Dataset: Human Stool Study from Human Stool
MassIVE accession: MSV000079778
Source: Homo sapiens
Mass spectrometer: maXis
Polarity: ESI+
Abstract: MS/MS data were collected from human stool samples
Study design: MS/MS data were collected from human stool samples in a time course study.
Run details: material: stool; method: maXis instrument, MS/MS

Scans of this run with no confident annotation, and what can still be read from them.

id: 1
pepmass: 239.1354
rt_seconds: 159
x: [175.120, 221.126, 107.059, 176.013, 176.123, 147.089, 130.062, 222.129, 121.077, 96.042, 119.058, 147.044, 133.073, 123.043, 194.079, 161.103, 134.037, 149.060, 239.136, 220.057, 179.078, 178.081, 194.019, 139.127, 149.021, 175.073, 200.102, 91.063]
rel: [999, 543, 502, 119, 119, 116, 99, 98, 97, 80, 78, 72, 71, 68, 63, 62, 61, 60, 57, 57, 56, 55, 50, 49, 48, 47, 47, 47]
Mass differences fit H2O to 221.126, CH2O2 + H2O to 175.120. Formula candidates: C7H19N4O5+ 0.60. Top candidate: [M+H]+ of C7H18N4O5. If C7H19N4O5+: assigned ions: 221.126 C7H17N4O4+, 194.079 C5H12N3O5+, 179.078 C4H11N4O4+, 178.081 C5H12N3O4+, 175.120 C6H15N4O2+, 175.073 C6H11N2O4+, 161.103 C5H13N4O2+, 130.062 C4H8N3O2+. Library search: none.

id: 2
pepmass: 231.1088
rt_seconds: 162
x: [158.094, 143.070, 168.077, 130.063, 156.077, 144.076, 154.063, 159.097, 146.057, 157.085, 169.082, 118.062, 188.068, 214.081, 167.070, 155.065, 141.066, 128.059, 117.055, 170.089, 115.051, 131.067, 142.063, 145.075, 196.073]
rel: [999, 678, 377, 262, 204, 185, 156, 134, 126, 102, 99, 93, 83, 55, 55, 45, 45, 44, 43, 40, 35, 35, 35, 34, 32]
Mass differences fit C2H5NO2 to 156.077. Formula candidates: C8H15N4O4+ 0.89. Top candidate: [M+H]+ of C8H14N4O4. If C8H15N4O4+: fragments: 214.081 C8H12N3O4+, 188.068 C6H10N3O4+, 168.077 C7H10N3O2+, 158.094 C6H12N3O2+, 156.077 C6H10N3O2+, 141.066 C6H9N2O2+, 117.055 C5H9O3+. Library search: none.

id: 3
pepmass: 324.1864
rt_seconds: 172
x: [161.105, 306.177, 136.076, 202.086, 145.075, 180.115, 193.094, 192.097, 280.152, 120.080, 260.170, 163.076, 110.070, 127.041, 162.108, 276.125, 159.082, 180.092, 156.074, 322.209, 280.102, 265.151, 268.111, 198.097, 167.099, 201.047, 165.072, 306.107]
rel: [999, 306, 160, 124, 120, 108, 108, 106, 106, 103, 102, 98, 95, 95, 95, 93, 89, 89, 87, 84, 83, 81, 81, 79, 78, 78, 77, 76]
Mass differences fit H2O to 306.177, CH2O2 + H2O to 260.170. No formula scored well. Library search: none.

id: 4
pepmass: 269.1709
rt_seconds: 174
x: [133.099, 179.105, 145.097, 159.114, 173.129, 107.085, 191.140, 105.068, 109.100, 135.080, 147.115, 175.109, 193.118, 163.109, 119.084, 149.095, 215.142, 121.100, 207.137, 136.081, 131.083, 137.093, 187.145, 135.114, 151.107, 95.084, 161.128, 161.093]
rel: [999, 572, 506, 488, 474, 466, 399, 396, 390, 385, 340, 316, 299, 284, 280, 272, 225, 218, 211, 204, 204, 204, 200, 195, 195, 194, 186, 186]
No formula scored well. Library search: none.

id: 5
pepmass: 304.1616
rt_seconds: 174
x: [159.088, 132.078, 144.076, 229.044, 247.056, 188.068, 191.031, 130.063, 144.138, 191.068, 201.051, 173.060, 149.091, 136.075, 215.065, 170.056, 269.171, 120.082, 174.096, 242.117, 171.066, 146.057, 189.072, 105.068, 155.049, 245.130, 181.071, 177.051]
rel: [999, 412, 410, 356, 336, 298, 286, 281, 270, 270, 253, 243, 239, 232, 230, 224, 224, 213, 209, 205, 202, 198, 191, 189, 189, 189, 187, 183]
[M+H]+ of C16H21N3O3; a weak lead is Val-trp, CC(C)C(N)C(=O)NC(Cc1c[nH]c2ccccc12)C(=O)O or something close to it. A better scan would help confirm this. (p = 0.61).
Structure candidates for C16H21N3O3 [M+H]+, most likely first: tryptophylvaline, CC(C)C(NC(=O)C(N)Cc1c[nH]c2ccccc12)C(=O)O: 26% | Val-trp, CC(C)C(N)C(=O)NC(Cc1c[nH]c2ccccc12)C(=O)O: 7% | other: 67%
Fragment ions: 105.068 = C3H9N2O2+ | 120.082 = C8H10N+ | 130.063 = C9H8N+ | 136.075 = C8H10NO+ | 144.076 = C5H10N3O2+ | 144.138 = C8H18NO+ | 146.057 = C4H8N3O3+ | 149.091 = C5H13N2O3+ | 155.049 = C11H7O+ | 170.056 = C6H8N3O3+ | 173.060 = C11H9O2+ | 242.117 = C15H16NO2+ loss of CH6N2O | 245.130 = C14H17N2O2+ loss of C2H5NO

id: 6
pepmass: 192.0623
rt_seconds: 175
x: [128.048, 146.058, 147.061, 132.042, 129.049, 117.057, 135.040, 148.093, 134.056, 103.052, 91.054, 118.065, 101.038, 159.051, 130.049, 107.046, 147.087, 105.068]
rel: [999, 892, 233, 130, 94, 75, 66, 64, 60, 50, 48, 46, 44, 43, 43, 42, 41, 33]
Mass differences fit CH2O2 to 146.058, C2H4O2 to 132.042, CH2O2 + H2O to 128.048. No formula scored well. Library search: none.

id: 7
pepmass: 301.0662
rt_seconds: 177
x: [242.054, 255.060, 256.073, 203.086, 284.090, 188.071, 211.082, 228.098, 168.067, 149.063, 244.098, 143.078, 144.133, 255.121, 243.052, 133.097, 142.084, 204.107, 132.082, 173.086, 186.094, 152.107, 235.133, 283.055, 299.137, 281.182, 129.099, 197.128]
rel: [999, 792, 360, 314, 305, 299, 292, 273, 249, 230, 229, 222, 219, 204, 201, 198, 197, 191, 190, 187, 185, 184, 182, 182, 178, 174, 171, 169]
Mass differences fit H2O to 283.055, CH2O2 to 255.060. No formula scored well. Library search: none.

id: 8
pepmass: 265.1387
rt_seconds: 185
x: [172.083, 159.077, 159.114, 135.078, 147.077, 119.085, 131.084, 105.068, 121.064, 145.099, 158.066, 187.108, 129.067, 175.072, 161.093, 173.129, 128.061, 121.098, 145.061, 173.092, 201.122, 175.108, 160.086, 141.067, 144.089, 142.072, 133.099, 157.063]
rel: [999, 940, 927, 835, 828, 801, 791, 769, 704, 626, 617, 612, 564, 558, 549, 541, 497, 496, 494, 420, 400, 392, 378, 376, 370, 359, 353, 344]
Mass differences fit CH2O2 + H2O to 201.122. Formula candidates: C10H21N2O6+ 0.48. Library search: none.

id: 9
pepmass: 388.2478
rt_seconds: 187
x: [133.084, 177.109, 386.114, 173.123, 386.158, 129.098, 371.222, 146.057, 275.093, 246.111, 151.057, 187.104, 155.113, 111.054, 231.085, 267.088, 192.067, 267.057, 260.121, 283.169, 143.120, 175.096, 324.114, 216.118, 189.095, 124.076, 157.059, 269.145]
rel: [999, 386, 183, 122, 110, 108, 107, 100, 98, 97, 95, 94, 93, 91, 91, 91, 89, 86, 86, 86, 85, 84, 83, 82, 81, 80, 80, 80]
Mass differences fit NH3 to 371.222. Low-mass fragments fit 143.120 C7H15N2O+. No formula scored well. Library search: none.

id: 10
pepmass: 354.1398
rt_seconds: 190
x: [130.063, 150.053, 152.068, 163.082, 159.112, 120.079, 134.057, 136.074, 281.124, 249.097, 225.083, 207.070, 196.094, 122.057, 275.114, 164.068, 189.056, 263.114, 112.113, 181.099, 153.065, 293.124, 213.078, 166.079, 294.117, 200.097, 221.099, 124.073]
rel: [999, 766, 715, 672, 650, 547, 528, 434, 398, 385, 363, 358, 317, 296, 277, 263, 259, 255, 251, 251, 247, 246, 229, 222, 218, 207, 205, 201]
Mass differences fit C2H4O2 to 294.117. Formula candidates: C12H25N3O7P+ 0.51. Top candidate: [M+H]+ of C12H24N3O7P. If C12H25N3O7P+: peaks explained: 293.124 C11H22N2O5P+, 281.124 C10H22N2O5P+, 159.112 C7H15N2O2+, 153.065 C7H9N2O2+, 136.074 C8H10NO+, 134.057 C3H8N3O3+, 112.113 C7H14N+. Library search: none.

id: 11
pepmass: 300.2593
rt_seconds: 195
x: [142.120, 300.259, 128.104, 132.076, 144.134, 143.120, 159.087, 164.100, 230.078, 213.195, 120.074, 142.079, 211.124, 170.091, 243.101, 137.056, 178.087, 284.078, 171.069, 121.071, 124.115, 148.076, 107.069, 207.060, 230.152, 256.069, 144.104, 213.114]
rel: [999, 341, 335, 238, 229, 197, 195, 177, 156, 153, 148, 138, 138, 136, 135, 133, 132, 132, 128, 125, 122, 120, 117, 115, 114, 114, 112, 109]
No formula scored well. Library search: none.

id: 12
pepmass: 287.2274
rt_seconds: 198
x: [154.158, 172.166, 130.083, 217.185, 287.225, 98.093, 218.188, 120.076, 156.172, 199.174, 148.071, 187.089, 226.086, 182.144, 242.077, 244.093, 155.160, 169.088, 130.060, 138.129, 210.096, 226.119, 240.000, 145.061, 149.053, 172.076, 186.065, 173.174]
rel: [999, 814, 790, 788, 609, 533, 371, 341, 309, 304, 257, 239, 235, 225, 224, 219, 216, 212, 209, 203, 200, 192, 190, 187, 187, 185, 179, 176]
Low-mass fragments fit 154.158 C10H20N+, 138.129 C9H16N+. No formula scored well. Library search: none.

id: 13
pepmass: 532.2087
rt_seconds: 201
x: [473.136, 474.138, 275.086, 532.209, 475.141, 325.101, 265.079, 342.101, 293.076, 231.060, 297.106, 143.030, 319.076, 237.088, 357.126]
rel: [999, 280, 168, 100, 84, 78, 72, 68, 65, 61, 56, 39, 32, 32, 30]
Tentative composition C22H34N3O12+. Another ion of the same compound would help confirm this. (p = 0.53).
Fragment ions: 231.060 = C8H11N2O6+ | 293.076 = C13H13N2O6+ | 342.101 = C11H20NO11+ | 473.136 = C19H25N2O12+ loss of C3H9N | 532.209 = C22H34N3O12+ precursor

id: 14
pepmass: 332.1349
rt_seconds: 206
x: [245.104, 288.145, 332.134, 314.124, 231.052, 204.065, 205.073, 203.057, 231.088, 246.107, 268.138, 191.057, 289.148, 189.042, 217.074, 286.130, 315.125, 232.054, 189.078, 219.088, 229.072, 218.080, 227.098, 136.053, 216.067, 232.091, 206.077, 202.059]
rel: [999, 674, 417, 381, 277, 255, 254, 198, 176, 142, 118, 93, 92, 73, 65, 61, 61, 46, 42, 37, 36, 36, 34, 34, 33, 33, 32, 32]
Mass differences fit H2O to 314.124, CO2 to 288.145. Formula candidates: C14H22NO8+ 0.66. Top candidate: [M+H]+ of C14H21NO8. If C14H22NO8+: fragments: 314.124 C14H20NO7+, 288.145 C13H22NO6+, 286.130 C13H20NO6+, 245.104 C11H17O6+, 231.088 C10H15O6+, 231.052 C9H11O7+, 204.065 C11H10NO3+. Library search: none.

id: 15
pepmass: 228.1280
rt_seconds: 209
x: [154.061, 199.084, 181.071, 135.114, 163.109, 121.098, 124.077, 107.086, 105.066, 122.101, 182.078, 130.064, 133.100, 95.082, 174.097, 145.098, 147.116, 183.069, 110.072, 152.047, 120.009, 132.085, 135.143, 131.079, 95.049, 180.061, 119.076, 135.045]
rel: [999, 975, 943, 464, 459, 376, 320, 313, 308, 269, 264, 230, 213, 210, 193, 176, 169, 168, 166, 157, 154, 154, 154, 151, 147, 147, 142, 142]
Mass differences fit C2H7N to 183.069, 3 H2O to 174.097. No formula scored well. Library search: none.

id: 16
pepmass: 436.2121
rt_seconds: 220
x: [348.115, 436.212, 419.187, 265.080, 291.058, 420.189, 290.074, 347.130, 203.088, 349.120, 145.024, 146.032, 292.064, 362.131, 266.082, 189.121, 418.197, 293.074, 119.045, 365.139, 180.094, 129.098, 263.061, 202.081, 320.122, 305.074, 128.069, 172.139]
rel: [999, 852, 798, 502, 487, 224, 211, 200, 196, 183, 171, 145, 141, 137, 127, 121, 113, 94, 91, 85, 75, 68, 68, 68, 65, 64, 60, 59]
Mass differences fit NH3 to 419.187. No formula scored well. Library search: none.

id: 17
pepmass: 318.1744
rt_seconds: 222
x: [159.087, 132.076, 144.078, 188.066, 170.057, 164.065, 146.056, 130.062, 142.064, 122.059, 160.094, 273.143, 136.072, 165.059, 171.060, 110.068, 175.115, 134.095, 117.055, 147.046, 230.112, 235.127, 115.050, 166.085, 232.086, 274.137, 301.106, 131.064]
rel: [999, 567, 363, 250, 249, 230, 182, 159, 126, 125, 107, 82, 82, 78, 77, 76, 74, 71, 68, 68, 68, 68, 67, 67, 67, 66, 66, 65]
No formula scored well. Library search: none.

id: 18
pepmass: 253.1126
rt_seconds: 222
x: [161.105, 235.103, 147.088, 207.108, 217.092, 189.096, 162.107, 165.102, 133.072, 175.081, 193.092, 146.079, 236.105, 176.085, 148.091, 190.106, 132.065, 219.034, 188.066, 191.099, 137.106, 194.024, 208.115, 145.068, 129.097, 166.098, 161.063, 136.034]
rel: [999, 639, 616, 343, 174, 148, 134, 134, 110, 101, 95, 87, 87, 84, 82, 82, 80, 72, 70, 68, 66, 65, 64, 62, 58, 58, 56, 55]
Mass differences fit H2O to 235.103, 2 H2O to 217.092, CH2O2 to 207.108, CH2O2 + H2O to 189.096. No formula scored well. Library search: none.

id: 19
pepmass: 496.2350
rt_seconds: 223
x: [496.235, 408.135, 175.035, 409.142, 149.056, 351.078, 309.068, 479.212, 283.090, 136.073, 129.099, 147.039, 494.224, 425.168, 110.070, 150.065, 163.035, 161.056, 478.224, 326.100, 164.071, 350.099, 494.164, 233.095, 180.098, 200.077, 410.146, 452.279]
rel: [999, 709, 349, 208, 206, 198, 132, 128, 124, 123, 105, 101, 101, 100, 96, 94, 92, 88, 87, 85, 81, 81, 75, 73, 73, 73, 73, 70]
Mass differences fit NH3 to 479.212, H2O to 478.224. No formula scored well. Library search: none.
